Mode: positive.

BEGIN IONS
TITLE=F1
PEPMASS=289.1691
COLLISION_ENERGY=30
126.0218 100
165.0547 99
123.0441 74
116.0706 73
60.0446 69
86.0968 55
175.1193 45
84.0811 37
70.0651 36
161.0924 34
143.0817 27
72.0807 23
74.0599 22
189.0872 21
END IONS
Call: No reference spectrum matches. No confident formula. By mass alone: 143.0817 C6H11N2O2+, 116.0706 C5H10NO2+, 86.0968 C5H12N+, 84.0811 C5H10N+, 74.0599 C3H8NO+, 72.0807 C4H10N+, 70.0651 C4H8N+, 60.0446 C2H6NO+. Retention 2.8 min.

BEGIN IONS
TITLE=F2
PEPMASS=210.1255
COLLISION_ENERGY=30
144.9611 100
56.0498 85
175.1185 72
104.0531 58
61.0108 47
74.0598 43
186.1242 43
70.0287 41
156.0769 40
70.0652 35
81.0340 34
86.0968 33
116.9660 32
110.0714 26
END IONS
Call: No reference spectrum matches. No confident formula. By mass alone: 156.0769 C6H10N3O2+, 110.0714 C5H8N3+, 86.0968 C5H12N+, 81.0340 C5H5O+, 74.0598 C3H8NO+, 70.0652 C4H8N+, 70.0287 C3H4NO+, 56.0498 C3H6N+. Retention 2.8 min.

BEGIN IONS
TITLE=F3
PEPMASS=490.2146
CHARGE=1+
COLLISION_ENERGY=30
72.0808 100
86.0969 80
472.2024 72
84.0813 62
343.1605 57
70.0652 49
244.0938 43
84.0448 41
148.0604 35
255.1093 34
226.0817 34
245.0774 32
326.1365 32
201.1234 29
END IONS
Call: Best ion formula, uncertain: C19H32N5O10+. Retention 2.8 min.
Assigned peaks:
255.1093: C10H15N4O4+
245.0774: C9H13N2O6+
244.0938: C9H14N3O5+
226.0817: C9H12N3O4+
201.1234: C9H17N2O3+
148.0604: C5H10NO4+
86.0969: C5H12N+
84.0813: C5H10N+
84.0448: C4H6NO+
72.0808: C4H10N+
70.0652: C4H8N+

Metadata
Instrument: Thermo Q Exactive Orbitrap
Study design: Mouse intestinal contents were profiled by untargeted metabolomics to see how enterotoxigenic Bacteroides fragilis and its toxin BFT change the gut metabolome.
Run type: pooled QC
Sample: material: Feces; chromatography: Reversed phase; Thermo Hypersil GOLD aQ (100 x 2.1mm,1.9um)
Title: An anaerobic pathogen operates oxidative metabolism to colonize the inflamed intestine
